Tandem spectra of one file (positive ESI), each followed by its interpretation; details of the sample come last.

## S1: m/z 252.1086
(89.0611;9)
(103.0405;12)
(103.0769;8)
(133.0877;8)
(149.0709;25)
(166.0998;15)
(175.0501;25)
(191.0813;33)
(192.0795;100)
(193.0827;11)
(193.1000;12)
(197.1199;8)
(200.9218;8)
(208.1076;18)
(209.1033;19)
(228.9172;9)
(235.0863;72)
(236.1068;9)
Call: Ion formula probably C10H14N5O3+. A better scan would help confirm this. Some main peaks are unassigned, so the spectrum may be mixed. It comes off at 66 s.

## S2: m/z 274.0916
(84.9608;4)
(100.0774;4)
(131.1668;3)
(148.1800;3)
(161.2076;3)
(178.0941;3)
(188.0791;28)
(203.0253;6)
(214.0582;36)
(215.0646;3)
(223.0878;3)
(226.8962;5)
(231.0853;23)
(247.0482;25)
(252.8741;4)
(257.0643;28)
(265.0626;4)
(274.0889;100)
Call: Precursor loses NH3 to 257.0643, HNCO to 231.0853. Low-mass fragments fit 100.0774 C5H10NO+. It comes off at 69 s.

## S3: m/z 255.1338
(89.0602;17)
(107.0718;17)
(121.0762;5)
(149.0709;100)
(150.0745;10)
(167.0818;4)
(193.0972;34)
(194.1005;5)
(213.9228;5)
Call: Tentatively Cc1ccc(NC(=O)OCCOCCO)cc1N or a related isomer (C12H18N2O4, [M+H]+). Confidence 0.51. It comes off at 83 s.
Annotated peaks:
  m/z 89.0602 C4H9O2+
  m/z 107.0718 C4H11O3+
  m/z 121.0762 C7H9N2+
  m/z 149.0709 C8H9N2O+
  m/z 167.0818 C8H11N2O2+ loss of C4H8O2
  m/z 193.0972 C10H13N2O2+ loss of C2H6O2
Chance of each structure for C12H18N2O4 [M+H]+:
  Cc1ccc(NC(=O)OCCOCCO)cc1N 0.39
  Cc1ccc(N)cc1NC(=O)OCCOCCO 0.21
  Cc1c(N)cccc1NC(=O)OCCOCCO 0.15
  not listed 0.25

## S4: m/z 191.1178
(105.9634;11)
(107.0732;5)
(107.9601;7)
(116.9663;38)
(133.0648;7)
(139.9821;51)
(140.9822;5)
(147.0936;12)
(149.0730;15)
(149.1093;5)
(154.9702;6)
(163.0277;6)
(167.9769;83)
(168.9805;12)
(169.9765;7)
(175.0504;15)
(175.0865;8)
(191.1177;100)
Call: Ion formula probably C11H15N2O+. A better scan would help confirm this. Some main peaks are unassigned, so the spectrum may be mixed. It comes off at 65 s.

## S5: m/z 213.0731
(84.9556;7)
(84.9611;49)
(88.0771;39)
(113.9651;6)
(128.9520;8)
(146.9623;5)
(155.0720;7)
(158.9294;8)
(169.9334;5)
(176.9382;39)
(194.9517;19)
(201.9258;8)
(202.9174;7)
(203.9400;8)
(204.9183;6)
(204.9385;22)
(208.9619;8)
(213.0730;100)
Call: Ion formula probably C8H14NaO5+. A better scan would help confirm this. Some main peaks are unassigned, so the spectrum may be mixed. It comes off at 66 s.

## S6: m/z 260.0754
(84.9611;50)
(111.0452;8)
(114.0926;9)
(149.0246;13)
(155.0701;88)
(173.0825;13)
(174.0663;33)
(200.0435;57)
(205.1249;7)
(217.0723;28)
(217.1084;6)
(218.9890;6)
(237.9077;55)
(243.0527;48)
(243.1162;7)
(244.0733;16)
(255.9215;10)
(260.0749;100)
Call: Likely formula C9H11N5O3 ([M+Na]+, ion C9H11N5NaO3+). It comes off at 88 s.

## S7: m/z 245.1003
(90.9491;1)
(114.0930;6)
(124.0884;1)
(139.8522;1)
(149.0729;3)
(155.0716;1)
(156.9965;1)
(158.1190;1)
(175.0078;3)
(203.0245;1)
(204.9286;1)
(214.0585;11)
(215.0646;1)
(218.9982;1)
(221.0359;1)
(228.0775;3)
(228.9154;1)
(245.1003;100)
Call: Ion formula probably C10H14N4NaO2+. Confidence 0.55. It comes off at 76 s.
Annotated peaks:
  m/z 114.0930 C6H12NO+
  m/z 214.0585 C9H9N3NaO2+ loss of CH5N
  m/z 245.1003 C10H14N4NaO2+ (precursor)

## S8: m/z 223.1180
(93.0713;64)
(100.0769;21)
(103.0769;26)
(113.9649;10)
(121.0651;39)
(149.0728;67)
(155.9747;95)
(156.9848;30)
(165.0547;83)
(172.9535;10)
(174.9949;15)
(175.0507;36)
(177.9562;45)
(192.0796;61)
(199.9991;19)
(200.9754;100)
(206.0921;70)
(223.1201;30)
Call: Composition C9H19O6+; not identified further. A better scan would help confirm this. Some main peaks are unassigned, so the spectrum may be mixed. It comes off at 68 s.

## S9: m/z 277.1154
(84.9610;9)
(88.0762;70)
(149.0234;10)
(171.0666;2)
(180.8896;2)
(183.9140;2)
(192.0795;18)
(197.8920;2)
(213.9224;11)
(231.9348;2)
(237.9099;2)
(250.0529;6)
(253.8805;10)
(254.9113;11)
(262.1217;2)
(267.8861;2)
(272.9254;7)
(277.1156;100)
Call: Tentatively Cc1ccc(NC(=O)OCCOCCO)cc1N or a related isomer (C12H18N2O4, [M+Na]+). Class: Benzene and substituted derivatives. This ion alone may not settle the call. Confidence 0.50. It comes off at 69 s.
Annotated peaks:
  m/z 88.0762 C4H10NO+
  m/z 149.0234 C8H5O3+
  m/z 277.1156 C12H18N2NaO4+ (precursor)

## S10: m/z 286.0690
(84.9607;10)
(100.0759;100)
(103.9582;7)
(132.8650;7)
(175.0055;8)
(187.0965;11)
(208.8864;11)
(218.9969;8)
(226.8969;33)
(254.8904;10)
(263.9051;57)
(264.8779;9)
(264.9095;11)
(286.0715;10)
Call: Reads as inorganic or metal-containing ion. A better scan would help confirm this. Confidence 0.78. It comes off at 86 s.

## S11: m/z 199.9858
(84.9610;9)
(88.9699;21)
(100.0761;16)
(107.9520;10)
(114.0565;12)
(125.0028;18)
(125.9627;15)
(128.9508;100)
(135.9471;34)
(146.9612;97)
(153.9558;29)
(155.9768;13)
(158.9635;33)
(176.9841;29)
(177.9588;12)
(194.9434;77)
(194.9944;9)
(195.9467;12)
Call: Reads as inorganic or metal-containing ion. Confidence 0.80. It comes off at 73 s.

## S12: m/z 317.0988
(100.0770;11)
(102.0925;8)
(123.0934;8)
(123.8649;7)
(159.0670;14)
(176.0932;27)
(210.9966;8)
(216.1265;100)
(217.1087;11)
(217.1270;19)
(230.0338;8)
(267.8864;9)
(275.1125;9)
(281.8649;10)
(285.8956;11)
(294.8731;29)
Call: Low-mass fragments fit 123.0934 C7H11N2+, 100.0770 C5H10NO+. It comes off at 65 s.

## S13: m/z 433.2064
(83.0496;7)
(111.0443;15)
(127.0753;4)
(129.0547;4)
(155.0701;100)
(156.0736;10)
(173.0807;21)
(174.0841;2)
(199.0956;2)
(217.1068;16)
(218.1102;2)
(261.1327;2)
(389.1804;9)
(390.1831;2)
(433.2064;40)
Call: Tentatively 1,4,7,14,17,20-hexaoxacyclohexacosane-8,13,21,26-tetrone, O=C1CCCCC(=O)OCCOCCOC(=O)CCCCC(=O)OCCOCCO1 (C20H32O10, [M+H]+). Confidence 0.67. It comes off at 71 s.
Annotated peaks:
  m/z 83.0496 C5H7O+
  m/z 111.0443 C6H7O2+
  m/z 129.0547 C6H9O3+
  m/z 173.0807 C8H13O4+
  m/z 217.1068 C10H17O5+
  m/z 389.1804 C18H29O9+ loss of C2H4O
  m/z 433.2064 C20H33O10+ (precursor)
Chance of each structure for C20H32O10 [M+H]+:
  1,4,7,14,17,20-hexaoxacyclohexacosane-8,13,21,26-tetrone, O=C1CCCCC(=O)OCCOCCOC(=O)CCCCC(=O)OCCOCCO1 0.67
  not listed 0.33

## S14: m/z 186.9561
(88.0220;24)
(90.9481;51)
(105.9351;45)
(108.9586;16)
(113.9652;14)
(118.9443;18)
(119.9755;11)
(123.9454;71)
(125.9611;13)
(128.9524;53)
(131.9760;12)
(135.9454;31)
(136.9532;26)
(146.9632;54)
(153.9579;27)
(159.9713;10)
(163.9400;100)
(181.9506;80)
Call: Reads as inorganic or metal-containing ion. Confidence 0.80. It comes off at 70 s.

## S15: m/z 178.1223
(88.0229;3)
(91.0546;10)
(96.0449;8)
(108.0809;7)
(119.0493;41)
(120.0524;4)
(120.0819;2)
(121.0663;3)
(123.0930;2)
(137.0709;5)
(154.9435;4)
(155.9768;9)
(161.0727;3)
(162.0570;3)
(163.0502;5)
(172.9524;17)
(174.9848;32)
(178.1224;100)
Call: Composition C11H16NO+; not identified further. It comes off at 81 s.

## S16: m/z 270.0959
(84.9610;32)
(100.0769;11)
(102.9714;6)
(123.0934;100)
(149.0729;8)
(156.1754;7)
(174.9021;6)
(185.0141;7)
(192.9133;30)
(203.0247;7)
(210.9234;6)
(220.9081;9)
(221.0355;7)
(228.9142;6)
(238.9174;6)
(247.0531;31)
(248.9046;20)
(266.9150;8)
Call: Low-mass fragments fit 123.0934 C7H11N2+. It comes off at 74 s.

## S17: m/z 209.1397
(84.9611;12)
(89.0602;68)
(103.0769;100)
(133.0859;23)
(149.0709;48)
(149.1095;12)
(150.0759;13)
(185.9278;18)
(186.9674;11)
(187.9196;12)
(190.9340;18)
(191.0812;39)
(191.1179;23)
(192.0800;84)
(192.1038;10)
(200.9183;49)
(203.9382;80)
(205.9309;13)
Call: Tentatively COCCOCCOCCOCCO or a related isomer (C9H20O5, [M+H]+). Some main peaks are unassigned, so the spectrum may be mixed. It comes off at 77 s.

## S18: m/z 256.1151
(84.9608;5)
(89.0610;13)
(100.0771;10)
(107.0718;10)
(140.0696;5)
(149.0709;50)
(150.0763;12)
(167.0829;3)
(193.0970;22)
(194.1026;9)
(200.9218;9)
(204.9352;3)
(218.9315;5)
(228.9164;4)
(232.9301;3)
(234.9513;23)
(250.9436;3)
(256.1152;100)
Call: Composition C10H19NNaO5+; not identified further. This ion alone may not settle the call. It comes off at 69 s.

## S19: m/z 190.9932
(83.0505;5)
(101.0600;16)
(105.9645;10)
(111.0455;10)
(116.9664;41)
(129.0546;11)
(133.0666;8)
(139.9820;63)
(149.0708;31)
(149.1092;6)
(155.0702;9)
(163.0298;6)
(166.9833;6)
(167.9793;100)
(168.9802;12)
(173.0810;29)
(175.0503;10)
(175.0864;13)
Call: Reads as inorganic or metal-containing ion. A better scan would help confirm this. Confidence 0.78. It comes off at 70 s.

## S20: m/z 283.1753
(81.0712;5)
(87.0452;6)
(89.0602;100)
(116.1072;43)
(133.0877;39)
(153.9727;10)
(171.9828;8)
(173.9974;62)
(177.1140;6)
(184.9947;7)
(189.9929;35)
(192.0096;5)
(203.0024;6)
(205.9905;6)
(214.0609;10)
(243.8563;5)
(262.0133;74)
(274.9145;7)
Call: Tentatively Hexaethylene glycol, OCCOCCOCCOCCOCCOCCO (C12H26O7, [M+H]+). Some main peaks are unassigned, so the spectrum may be mixed. It comes off at 73 s.

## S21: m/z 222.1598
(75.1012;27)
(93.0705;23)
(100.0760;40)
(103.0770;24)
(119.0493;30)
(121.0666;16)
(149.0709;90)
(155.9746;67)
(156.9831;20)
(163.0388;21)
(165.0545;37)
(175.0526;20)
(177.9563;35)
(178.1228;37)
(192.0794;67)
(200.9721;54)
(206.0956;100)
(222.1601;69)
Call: Likely formula C12H19N3O ([M+H]+, ion C12H20N3O+). Some main peaks are unassigned, so the spectrum may be mixed. It comes off at 79 s.

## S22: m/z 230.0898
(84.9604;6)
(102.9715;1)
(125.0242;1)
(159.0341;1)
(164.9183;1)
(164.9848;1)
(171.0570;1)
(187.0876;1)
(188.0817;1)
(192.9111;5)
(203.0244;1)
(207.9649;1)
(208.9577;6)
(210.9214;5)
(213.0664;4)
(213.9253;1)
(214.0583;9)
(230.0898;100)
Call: Composition C10H13N3NaO2+; not identified further. This ion alone may not settle the call. It comes off at 77 s.

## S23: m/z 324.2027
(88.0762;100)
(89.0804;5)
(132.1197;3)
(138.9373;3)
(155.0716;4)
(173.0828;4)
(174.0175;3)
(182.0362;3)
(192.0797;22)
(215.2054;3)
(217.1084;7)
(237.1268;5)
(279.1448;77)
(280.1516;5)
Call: Tentative formulas, best first: C14H30NO7+, score 0.22. Precursor loses C2H7N to 279.1448. Low-mass fragments fit 88.0762 C4H10NO+. It comes off at 67 s.

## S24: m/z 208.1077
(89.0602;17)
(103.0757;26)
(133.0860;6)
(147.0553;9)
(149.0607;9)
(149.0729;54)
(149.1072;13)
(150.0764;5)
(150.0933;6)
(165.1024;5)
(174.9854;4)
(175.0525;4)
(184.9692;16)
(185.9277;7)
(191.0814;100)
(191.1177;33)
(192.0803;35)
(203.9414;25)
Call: Ion formula probably C10H14N3O2+. Confidence 0.89. It comes off at 74 s.
Annotated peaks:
  m/z 103.0757 C5H11O2+
  m/z 147.0553 C8H7N2O+ loss of C2H7NO
  m/z 149.0607 C9H9O2+ loss of CH5N3
  m/z 149.0729 C8H9N2O+ loss of C2H5NO
  m/z 149.1072 C9H13N2+ loss of CHNO2
  m/z 165.1024 C9H13N2O+ loss of HNCO
  m/z 191.0814 C10H11N2O2+ loss of NH3

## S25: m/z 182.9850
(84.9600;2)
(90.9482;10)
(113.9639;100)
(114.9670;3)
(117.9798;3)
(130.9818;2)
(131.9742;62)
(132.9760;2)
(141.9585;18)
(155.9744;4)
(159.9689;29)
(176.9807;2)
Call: Reads as inorganic or metal-containing ion. Confidence 0.80. It comes off at 82 s.

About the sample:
Source: Homo sapiens
Mass spectrometer: Q Exactive
Preparation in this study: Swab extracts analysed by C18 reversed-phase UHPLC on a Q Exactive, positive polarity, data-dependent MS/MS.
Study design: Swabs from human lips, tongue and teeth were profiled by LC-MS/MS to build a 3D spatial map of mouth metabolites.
Method: C18 RP-UHPLC, Q Exactive, positive mode
Material: mouth swab
Dataset: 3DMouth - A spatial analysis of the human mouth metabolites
